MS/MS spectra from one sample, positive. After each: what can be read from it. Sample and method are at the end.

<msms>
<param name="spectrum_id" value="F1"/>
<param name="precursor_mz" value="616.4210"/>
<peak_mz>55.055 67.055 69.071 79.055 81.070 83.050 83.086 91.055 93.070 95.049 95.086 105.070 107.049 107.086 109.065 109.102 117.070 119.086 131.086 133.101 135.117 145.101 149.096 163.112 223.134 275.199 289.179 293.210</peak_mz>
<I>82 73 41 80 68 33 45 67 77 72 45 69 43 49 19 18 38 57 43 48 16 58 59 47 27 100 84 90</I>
<ion>"C4H7+" "C5H7+" "C5H9+" "C6H7+" "C6H9+" "C5H7O+" "C6H11+" "C7H7+" "C7H9+" "C6H7O+" "C7H11+" "C8H9+" "C7H7O+" "C8H11+" "C7H9O+" "C8H13+" "C9H9+" "C9H11+" "C10H11+" "C10H13+" "C10H15+" "C11H13+" "C10H13O+" "C11H15O+" "" "" "" "C18H29O3+"</ion>
</msms>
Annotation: Likely formula C36H54O7 ([M+NH4]+, ion C36H58NO7+). CE 27.5.

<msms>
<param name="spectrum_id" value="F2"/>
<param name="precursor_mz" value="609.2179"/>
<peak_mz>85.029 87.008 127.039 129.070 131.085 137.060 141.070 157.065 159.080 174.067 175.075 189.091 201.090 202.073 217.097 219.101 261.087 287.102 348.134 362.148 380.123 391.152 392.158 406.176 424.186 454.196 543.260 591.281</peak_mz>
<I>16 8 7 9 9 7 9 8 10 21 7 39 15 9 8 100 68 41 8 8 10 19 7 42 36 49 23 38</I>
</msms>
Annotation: Small ions: 141.070 C11H9+, 131.085 C10H11+, 129.070 C10H9+, 127.039 C6H7O3+, 87.008 C3H3O3+, 85.029 C4H5O2+. CE 27.5.

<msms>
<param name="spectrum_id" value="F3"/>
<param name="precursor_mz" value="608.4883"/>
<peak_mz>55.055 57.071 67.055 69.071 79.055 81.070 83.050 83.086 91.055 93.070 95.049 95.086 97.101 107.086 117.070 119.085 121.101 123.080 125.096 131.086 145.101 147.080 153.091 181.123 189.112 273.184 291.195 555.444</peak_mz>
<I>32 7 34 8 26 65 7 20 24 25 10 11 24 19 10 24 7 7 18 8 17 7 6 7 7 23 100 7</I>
<ion>"C4H7+" "C4H9+" "C5H7+" "C5H9+" "C6H7+" "C6H9+" "C5H7O+" "C6H11+" "C7H7+" "C7H9+" "C6H7O+" "C7H11+" "C7H13+" "C8H11+" "C9H9+" "C9H11+" "C9H13+" "C8H11O+" "C8H13O+" "C10H11+" "C11H13+" "C10H11O+" "C9H13O2+" "C11H17O2+" "C9H17O4+" "C18H25O2+" "C18H27O3+" ""</ion>
</msms>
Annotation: Ion formula probably C36H66NO6+. CE 27.5.

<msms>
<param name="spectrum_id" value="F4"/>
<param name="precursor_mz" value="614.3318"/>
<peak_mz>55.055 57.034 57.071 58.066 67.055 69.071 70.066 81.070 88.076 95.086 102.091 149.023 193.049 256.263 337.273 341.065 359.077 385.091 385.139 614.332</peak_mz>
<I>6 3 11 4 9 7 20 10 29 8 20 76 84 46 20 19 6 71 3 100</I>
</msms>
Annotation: Formula candidates: C34H48NO9+, score 0.68. Under C34H48NO9+: assigned ions: 385.091 C20H17O8+, 359.077 C18H15O8+, 341.065 C18H13O7+, 337.273 C21H37O3+, 256.263 C16H34NO+, 193.049 C10H9O4+, 149.023 C8H5O3+, 95.086 C7H11+, 81.070 C6H9+, 69.071 C5H9+, 67.055 C5H7+, 57.071 C4H9+, 55.055 C4H7+. CE 27.5.

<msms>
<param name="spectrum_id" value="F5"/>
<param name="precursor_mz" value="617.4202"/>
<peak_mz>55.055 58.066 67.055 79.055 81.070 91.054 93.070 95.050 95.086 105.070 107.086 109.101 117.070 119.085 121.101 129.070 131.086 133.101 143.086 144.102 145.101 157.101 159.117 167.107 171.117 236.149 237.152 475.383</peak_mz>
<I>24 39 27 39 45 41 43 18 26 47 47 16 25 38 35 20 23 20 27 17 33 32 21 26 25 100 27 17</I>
<ion>"C4H7+" "" "C5H7+" "C6H7+" "C6H9+" "C7H7+" "C7H9+" "C6H7O+" "C7H11+" "C8H9+" "C8H11+" "C8H13+" "C9H9+" "C9H11+" "C9H13+" "C10H9+" "C10H11+" "C10H13+" "C11H11+" "" "C11H13+" "C12H13+" "C12H15+" "C10H15O2+" "C13H15+" "" "" ""</ion>
</msms>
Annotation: Likely formula C40H56O5 ([M+H]+, ion C40H57O5+). CE 27.5.

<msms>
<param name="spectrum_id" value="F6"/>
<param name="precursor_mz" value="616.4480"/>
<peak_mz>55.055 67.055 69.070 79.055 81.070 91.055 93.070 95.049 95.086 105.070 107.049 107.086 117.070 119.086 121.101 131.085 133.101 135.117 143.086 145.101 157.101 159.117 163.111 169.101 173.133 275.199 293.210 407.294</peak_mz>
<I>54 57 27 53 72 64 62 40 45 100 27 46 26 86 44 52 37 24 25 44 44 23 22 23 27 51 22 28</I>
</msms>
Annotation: Small ions: 173.133 C13H17+, 169.101 C13H13+, 159.117 C12H15+, 157.101 C12H13+, 145.101 C11H13+, 143.086 C11H11+, 135.117 C10H15+, 133.101 C10H13+, 131.085 C10H11+, 121.101 C9H13+, 119.086 C9H11+, 117.070 C9H9+, 107.086 C8H11+, 107.049 C7H7O+, 105.070 C8H9+, 95.086 C7H11+, 95.049 C6H7O+, 93.070 C7H9+, 91.055 C7H7+, 81.070 C6H9+, 79.055 C6H7+, 69.070 C5H9+. Possible markers: 91.055 (benzyl or tropylium). CE 27.5.

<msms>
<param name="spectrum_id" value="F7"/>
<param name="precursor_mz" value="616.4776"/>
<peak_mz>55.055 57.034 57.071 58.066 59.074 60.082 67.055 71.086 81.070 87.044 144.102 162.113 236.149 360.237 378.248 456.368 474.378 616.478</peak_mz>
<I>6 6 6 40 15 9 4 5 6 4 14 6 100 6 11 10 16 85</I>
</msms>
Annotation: Small ions: 162.113 C7H16NO3+, 144.102 C7H14NO2+, 81.070 C6H9+. CE 27.5.

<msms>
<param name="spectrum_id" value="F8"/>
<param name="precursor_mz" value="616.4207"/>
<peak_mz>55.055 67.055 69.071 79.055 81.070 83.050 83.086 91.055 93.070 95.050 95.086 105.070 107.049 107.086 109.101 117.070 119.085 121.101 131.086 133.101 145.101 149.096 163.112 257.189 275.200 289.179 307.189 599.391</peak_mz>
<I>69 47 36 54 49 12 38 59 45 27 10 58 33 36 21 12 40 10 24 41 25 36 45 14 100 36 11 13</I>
<ion>"C4H7+" "C5H7+" "C5H9+" "C6H7+" "C6H9+" "C5H7O+" "C6H11+" "C7H7+" "C7H9+" "C6H7O+" "C7H11+" "C8H9+" "C7H7O+" "C8H11+" "C8H13+" "C9H9+" "C9H11+" "C9H13+" "C10H11+" "C10H13+" "C11H13+" "C10H13O+" "C11H15O+" "C18H25O+" "C18H27O2+" "C18H25O3+" "" ""</ion>
</msms>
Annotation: Likely formula C36H54O7 ([M+NH4]+, ion C36H58NO7+). CE 27.5.

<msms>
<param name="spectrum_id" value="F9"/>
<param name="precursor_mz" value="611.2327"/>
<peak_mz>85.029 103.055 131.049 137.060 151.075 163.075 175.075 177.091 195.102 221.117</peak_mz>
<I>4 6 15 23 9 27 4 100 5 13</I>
<ion>"C4H5O2+" "C8H7+" "C9H7O+" "C8H9O2+" "C9H11O2+" "C10H11O2+" "C11H11O2+" "C11H13O2+" "C11H15O3+" "C13H17O3+"</ion>
</msms>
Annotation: Ion formula probably C29H39O14+. CE 27.5.

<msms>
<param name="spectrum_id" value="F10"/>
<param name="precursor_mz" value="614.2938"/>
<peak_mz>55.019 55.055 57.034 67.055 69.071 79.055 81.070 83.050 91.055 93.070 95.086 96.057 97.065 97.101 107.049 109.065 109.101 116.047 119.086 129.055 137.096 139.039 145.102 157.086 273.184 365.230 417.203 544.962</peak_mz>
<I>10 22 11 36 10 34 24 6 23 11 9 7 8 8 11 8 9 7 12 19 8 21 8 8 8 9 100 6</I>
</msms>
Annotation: Small ions: 157.086 C8H13O3+, 145.102 C11H13+, 139.039 C7H7O3+, 137.096 C9H13O+, 129.055 C6H9O3+, 119.086 C9H11+, 109.101 C8H13+, 109.065 C7H9O+, 107.049 C7H7O+, 97.101 C7H13+, 97.065 C6H9O+, 95.086 C7H11+, 93.070 C7H9+, 91.055 C7H7+, 83.050 C5H7O+, 81.070 C6H9+, 79.055 C6H7+. Possible markers: 91.055 (benzyl or tropylium). CE 27.5.

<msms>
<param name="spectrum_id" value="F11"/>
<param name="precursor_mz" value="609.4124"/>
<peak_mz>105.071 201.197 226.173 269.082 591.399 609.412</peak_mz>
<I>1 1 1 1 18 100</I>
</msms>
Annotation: Formula candidates: C33H57N2O8+, score 0.33. CE 27.5.

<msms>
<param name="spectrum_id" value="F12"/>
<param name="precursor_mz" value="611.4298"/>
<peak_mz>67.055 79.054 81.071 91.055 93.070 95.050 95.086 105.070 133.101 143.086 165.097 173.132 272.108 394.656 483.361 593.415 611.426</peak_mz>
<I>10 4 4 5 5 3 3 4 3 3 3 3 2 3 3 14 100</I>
<ion>"C5H7+" "C6H7+" "C6H9+" "C7H7+" "C7H9+" "C6H7O+" "C7H11+" "C8H9+" "C10H13+" "C11H11+" "" "C13H17+" "" "" "" "" "precursor"</ion>
</msms>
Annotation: Ion formula probably C36H60NaO6+. CE 27.5.

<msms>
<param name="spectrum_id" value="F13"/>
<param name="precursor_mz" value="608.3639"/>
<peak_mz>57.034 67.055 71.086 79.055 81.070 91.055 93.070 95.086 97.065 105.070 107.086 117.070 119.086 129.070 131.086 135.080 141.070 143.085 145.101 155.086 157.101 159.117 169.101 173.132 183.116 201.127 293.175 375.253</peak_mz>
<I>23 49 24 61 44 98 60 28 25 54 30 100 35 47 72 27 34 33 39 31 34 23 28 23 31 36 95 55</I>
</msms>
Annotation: Formula candidates: C29H54NO12+, score 0.63. If right, neutral C29H50O12, [M+NH4]+. Under C29H54NO12+: peaks explained: 293.175 C17H25O4+, 201.127 C14H17O+, 183.116 C14H15+, 173.132 C13H17+, 169.101 C13H13+, 159.117 C12H15+, 157.101 C12H13+, 155.086 C12H11+, 145.101 C11H13+, 143.085 C11H11+, 141.070 C11H9+, 135.080 C9H11O+, 131.086 C10H11+, 129.070 C10H9+, 119.086 C9H11+, 117.070 C9H9+, 107.086 C8H11+, 105.070 C8H9+, 97.065 C6H9O+, 95.086 C7H11+, 93.070 C7H9+, 91.055 C7H7+, 81.070 C6H9+, 79.055 C6H7+, 71.086 C5H11+, 67.055 C5H7+, 57.034 C3H5O+. CE 27.5.

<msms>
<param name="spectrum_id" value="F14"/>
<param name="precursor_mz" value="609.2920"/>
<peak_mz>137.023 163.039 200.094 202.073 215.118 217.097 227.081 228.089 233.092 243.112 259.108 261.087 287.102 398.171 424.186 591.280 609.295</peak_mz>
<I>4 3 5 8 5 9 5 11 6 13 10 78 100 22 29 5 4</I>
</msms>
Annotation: Formula candidates: C32H41N4O8+, score 0.26. CE 27.5.

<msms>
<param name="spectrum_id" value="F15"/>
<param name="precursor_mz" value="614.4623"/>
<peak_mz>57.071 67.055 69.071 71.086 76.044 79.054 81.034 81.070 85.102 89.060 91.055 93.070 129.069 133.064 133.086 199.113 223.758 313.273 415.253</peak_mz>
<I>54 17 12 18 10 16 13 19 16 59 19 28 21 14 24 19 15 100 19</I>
<ion>"C4H9+" "C5H7+" "C5H9+" "C5H11+" "" "C6H7+" "C5H5O+" "C6H9+" "C6H13+" "" "C7H7+" "C7H9+" "C10H9+" "" "" "C14H15O+" "" "C19H37O3+" ""</ion>
</msms>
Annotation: Likely formula C34H60O8 ([M+NH4]+, ion C34H64NO8+). CE 27.5.

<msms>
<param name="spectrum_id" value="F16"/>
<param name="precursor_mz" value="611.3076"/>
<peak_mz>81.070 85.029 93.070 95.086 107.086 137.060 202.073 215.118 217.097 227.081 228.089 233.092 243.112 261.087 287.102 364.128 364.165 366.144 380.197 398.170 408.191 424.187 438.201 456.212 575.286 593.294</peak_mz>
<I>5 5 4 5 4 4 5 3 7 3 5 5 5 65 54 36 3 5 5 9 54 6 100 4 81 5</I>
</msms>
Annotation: Mass differences fit 2 H2O to 575.286. Small ions: 81.070 C6H9+. Formula candidates: C32H43N4O8+, score 0.30. CE 27.5.

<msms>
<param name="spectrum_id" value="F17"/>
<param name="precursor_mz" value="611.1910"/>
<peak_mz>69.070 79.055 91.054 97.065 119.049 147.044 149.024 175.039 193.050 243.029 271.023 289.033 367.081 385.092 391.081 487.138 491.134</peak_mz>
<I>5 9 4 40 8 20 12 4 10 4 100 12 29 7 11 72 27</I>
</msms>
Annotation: Formula candidates: C35H31O10+, score 0.73. If right, neutral C35H30O10, [M+H]+. Under C35H31O10+: fragment formulas: 491.134 C27H23O9+, 487.138 C28H23O8+, 391.081 C22H15O7+, 385.092 C20H17O8+, 367.081 C20H15O7+, 243.029 C13H7O5+, 193.050 C10H9O4+, 175.039 C10H7O3+, 149.024 C8H5O3+, 147.044 C9H7O2+, 119.049 C8H7O+, 97.065 C6H9O+, 91.054 C7H7+, 79.055 C6H7+, 69.070 C5H9+. CE 27.5.

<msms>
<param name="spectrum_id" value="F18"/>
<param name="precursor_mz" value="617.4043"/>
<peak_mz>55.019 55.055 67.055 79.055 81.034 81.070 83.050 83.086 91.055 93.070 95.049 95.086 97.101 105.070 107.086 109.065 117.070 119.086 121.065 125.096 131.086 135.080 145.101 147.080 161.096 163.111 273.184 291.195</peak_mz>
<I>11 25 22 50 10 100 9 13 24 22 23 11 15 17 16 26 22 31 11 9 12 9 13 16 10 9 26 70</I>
<ion>"C3H3O+" "C4H7+" "C5H7+" "C6H7+" "C5H5O+" "C6H9+" "C5H7O+" "C6H11+" "C7H7+" "C7H9+" "C6H7O+" "C7H11+" "C7H13+" "C8H9+" "C8H11+" "C7H9O+" "C9H9+" "C9H11+" "C8H9O+" "C8H13O+" "C10H11+" "C9H11O+" "C11H13+" "C10H11O+" "C11H13O+" "C11H15O+" "C18H25O2+" "C18H27O3+"</ion>
</msms>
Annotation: Ion formula probably C36H57O8+. CE 27.5.

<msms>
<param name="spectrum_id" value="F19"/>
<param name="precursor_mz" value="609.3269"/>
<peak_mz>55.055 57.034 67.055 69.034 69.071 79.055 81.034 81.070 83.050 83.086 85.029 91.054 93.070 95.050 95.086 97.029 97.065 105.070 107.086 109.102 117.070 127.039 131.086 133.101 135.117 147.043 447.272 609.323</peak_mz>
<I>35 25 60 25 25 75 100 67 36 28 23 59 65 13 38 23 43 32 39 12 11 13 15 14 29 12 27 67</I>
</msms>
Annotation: Formula candidates: C32H49O11+, score 0.65. If right, neutral C32H48O11, [M+H]+. Under C32H49O11+: peaks explained: 147.043 C9H7O2+, 135.117 C10H15+, 133.101 C10H13+, 131.086 C10H11+, 127.039 C6H7O3+, 117.070 C9H9+, 109.102 C8H13+, 107.086 C8H11+, 105.070 C8H9+, 97.065 C6H9O+, 97.029 C5H5O2+, 95.086 C7H11+, 95.050 C6H7O+, 93.070 C7H9+, 91.054 C7H7+, 85.029 C4H5O2+, 83.086 C6H11+, 83.050 C5H7O+, 81.070 C6H9+, 81.034 C5H5O+, 79.055 C6H7+, 69.071 C5H9+, 69.034 C4H5O+, 67.055 C5H7+, 57.034 C3H5O+, 55.055 C4H7+. CE 27.5.

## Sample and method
Species named by the depositors: Alsophila spinulosa
Instrument: Q Exactive
Data set: Reference metabolome of Alsophila spinulosa, several tissues, redundant spectra removed
